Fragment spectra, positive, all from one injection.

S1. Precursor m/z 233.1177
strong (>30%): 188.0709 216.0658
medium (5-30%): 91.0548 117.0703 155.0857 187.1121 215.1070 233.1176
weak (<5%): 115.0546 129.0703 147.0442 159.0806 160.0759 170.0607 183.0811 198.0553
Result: Composition C14H17O3+; not identified further. Some main peaks are unassigned, so the spectrum may be mixed. Eluted at 9.0 min.

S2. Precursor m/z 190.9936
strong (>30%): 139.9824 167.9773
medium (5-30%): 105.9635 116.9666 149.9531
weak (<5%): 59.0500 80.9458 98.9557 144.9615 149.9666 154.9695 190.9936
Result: Reads as inorganic or metal-containing ion. Estimated probability 0.80. Eluted at 9.0 min.

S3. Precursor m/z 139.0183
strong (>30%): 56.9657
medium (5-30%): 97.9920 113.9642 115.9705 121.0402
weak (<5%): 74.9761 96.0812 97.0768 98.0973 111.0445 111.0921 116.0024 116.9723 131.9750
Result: Reads as calcium adduct ion (CaC4H7N2O+). Estimated probability 0.92. Eluted at 9.1 min.

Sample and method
Organism or sample type: Piper betle
Instrument: Q Exactive
Sample metadata: material: stem
Project: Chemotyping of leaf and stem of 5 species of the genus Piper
Tags: piper
